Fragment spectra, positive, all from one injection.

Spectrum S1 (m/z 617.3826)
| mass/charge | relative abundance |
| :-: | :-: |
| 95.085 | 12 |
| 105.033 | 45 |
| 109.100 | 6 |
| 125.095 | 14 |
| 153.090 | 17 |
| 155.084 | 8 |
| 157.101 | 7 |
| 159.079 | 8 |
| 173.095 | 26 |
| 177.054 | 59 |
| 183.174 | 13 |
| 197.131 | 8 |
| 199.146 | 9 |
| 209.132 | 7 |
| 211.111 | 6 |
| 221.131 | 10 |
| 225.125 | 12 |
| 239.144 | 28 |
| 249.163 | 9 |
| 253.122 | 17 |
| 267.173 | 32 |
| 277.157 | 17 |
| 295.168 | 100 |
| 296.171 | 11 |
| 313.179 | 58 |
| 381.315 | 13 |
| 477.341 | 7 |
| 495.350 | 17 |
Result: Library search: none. Formula candidates: C39H53O6+, score 0.32. Small ions: 157.101 C12H13+, 95.085 C7H11+. Elutes at 14.5 min.

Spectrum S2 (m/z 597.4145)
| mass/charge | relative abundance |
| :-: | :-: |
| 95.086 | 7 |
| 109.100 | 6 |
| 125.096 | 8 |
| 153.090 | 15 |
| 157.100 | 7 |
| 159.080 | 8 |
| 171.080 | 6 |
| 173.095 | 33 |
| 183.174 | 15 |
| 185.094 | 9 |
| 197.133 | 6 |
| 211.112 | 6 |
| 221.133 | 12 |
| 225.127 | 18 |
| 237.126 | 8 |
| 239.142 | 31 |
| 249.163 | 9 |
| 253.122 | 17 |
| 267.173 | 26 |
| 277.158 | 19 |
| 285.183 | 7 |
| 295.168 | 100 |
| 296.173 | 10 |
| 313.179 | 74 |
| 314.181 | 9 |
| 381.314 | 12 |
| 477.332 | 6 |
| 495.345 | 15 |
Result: Ion formula probably C37H57O6+. (p = 0.81). Elutes at 14.5 min.
Annotated peaks: m/z 95.086 C7H11+ | m/z 109.100 C8H13+ | m/z 125.096 C8H13O+ | m/z 153.090 C9H13O2+ | m/z 157.100 C12H13+ | m/z 159.080 C11H11O+ | m/z 171.080 C12H11O+ | m/z 173.095 C12H13O+ | m/z 183.174 C12H23O+ | m/z 197.133 C15H17+ | m/z 211.112 C15H15O+ | m/z 221.133 C17H17+ | m/z 225.127 C16H17O+ | m/z 237.126 C17H17O+ | m/z 239.142 C17H19O+ | m/z 249.163 C19H21+ | m/z 253.122 C17H17O2+ | m/z 267.173 C19H23O+ | m/z 277.158 C20H21O+ | m/z 285.183 C19H25O2+ | m/z 295.168 C20H23O2+ | m/z 313.179 C20H25O3+ | m/z 381.314 C27H41O+ | m/z 495.345 C32H47O4+ (loss of C5H10O2)

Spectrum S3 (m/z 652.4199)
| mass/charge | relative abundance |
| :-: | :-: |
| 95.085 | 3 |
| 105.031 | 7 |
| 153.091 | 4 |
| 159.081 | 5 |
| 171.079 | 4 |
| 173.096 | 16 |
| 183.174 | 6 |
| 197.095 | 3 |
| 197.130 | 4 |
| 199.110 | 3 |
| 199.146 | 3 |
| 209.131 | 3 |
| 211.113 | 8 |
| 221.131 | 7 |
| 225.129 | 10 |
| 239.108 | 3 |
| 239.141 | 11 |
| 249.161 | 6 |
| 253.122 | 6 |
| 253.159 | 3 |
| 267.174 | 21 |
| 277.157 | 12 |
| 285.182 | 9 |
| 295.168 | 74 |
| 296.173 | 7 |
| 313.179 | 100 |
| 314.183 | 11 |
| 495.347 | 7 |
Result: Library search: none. Formula candidates: C32H63NO10P+, score 0.14. Elutes at 14.6 min.

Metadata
Organism: Euphorbia cyparissias
MS platform: Maxis II q-TOF
Preparation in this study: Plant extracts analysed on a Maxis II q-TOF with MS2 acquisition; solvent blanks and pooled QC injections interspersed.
Study: Various plant parts
